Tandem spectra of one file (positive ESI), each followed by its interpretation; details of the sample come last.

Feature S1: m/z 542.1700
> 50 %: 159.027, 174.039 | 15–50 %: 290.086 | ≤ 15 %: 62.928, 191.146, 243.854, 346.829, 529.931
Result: No formula scored well. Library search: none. Eluted at 0.4 min.

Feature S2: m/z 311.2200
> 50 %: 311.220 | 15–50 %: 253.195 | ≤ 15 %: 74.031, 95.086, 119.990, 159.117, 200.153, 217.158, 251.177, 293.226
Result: By mass alone: 95.086 C7H11+. No formula scored well. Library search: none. Eluted at 4.5 min.

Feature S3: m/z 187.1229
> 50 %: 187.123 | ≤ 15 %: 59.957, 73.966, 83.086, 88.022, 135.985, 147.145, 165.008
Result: Best ion formula, uncertain: C12H15N2+. Eluted at 3.8 min.

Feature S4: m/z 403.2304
> 50 %: 331.209 [C15H32NaO6+ (loss of C3H4O2)], 403.230 [precursor] | ≤ 15 %: 77.956, 146.044, 146.818, 220.045, 271.282, 279.335, 318.018, 332.213, 336.960
Result: Best ion formula, uncertain: C18H36NaO8+. Eluted at 3.9 min.

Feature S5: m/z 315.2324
> 50 %: 297.220, 315.232 [precursor] | 15–50 %: 251.179 [C19H23+ (loss of C2H8O2)] | ≤ 15 %: 105.070 [C8H9+], 107.086 [C8H11+], 109.101 [C8H13+], 157.101 [C12H13+], 159.117 [C12H15+], 197.133 [C15H17+], 223.149, 279.210 [C21H27+ (loss of 2 H2O)]
Result: The ion is C21H31O2+. Class: Steroids and steroid derivatives. Eluted at 3.3 min.
Possible structures (probability): 7-Dehydropregnenolone, CC(=O)C1CCC2C3=CC=C4CC(O)CCC4(C)C3CCC12C as [M+H]+ 11% | Alfaxalone, CC(=O)C1CCC2C3CCC4CC(O)CCC4(C)C3C(=O)CC12C as [M+H-H2O]+ 10% | none of these 79%

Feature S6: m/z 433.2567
> 50 %: 433.257 [precursor] | 15–50 %: 415.246 [C23H36NaO5+ (loss of H2O)] | ≤ 15 %: 118.855, 408.380, 416.249
Result: Best ion formula, uncertain: C23H38NaO6+. Eluted at 3.1 min.

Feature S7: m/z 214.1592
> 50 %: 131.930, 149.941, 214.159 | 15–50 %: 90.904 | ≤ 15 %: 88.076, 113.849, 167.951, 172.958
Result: Likely inorganic or metal-containing ion. Eluted at 8.8 min.

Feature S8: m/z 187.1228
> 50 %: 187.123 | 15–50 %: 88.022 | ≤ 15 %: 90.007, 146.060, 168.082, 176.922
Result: Best ion formula, uncertain: C12H15N2+. Eluted at 1.5 min.

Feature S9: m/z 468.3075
> 50 %: 110.071 [C5H8N3+], 156.077 [C6H10N3O2+] | 15–50 %: 468.307 [precursor] | ≤ 15 %: 144.102 [C7H14NO2+], 218.187 [C10H24N3O2+], 280.784, 309.151, 344.167
Result: Best ion formula, uncertain: C24H42N3O6+. Eluted at 3.8 min.

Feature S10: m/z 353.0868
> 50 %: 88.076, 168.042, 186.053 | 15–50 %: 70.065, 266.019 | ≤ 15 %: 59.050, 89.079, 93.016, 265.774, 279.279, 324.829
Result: Likely metal adduct ion. Eluted at 3.3 min.

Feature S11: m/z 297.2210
> 50 %: 297.221 [precursor] | ≤ 15 %: 81.070 [C6H9+], 85.065 [C5H9O+], 95.086 [C7H11+], 107.086 [C8H11+], 109.101 [C8H13+], 119.086 [C9H11+], 121.102 [C9H13+], 131.086 [C10H11+], 133.102 [C10H13+], 145.101 [C11H13+], 147.116 [C11H15+], 157.102 [C12H13+], 159.117 [C12H15+], 171.116 [C13H15+], 173.133 [C13H17+], 183.117 [C14H15+], 185.133 [C14H17+], 197.133 [C15H17+], 209.134, 223.149 [C17H19+ (loss of C4H10O)], 227.144 [C16H19O+ (loss of C5H10)], 232.928, 239.181, 250.938, 253.196, 255.212, 279.212
Result: The ion is C21H29O+. Class: Steroids and steroid derivatives. Eluted at 4.8 min.
Possible structures (probability): CC(=O)C1CCC2C3=CC=C4C=CCCC4(C)C3CCC12C as [M+H]+ 25% | 7-Dehydropregnenolone, CC(=O)C1CCC2C3=CC=C4CC(O)CCC4(C)C3CCC12C as [M+H-H2O]+ 24% | CC(=O)C1CCC2C3=CC=C4CCCCC4(C)C3C(O)CC12C as [M+H-H2O]+ 8% | CC(=O)C1CCC2C3=CC=C4CCCC(O)C4(C)C3CCC12C as [M+H-H2O]+ 7% | none of these 36%

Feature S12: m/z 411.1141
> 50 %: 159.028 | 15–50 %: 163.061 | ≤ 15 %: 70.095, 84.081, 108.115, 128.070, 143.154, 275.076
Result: By mass alone: 84.081 C5H10N+. Candidate ion formulas, none certain: C16H19N4O9+ 0.13. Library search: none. Eluted at 0.4 min.

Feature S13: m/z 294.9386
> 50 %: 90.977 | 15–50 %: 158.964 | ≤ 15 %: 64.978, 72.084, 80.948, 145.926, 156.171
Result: Likely inorganic or metal-containing ion. Eluted at 9.1 min.

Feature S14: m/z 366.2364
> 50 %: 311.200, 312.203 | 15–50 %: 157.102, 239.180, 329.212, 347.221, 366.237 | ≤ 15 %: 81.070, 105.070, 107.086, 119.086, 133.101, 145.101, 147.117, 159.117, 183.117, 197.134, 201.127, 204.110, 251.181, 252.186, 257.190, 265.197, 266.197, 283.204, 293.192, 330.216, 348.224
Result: The ion is C17H33N3NaO4+. A better scan would help confirm this. Eluted at 3.0 min.

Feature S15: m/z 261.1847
> 50 %: 261.184 [precursor] | 15–50 %: 81.070 [C6H9+], 93.070 [C7H9+], 95.086 [C7H11+], 107.086 [C8H11+], 119.086 [C9H11+], 133.101 [C10H13+], 147.117 [C11H15+], 159.116 [C12H15+], 201.164 [C15H21+ (loss of C2H4O2)], 246.054 | ≤ 15 %: 67.054 [C5H7+], 79.054 [C6H7+], 85.065 [C5H9O+], 99.932, 101.060 [C5H9O2+], 105.070 [C8H9+], 109.101 [C8H13+], 121.101 [C9H13+], 135.117 [C10H15+], 145.101 [C11H13+], 160.125 [C12H16+•], 161.132 [C12H17+], 215.180 [C16H23+ (loss of CH2O2)], 225.164 [C17H21+ (loss of 2 H2O)], 239.096, 243.174 [C17H23O+ (loss of H2O)], 247.046
Result: The ion is C17H25O2+. Eluted at 5.8 min.

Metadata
Sample origin: Rattus norvegicus
Instrument: Q Exactive
Preparation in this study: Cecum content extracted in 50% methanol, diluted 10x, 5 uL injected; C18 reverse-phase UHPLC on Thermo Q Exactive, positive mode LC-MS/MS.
Extract: 50% MeOH
Method: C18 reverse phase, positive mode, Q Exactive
Setting: site NY
Material: cecum
Title: CMI - SEED - Cecum Metabolomics
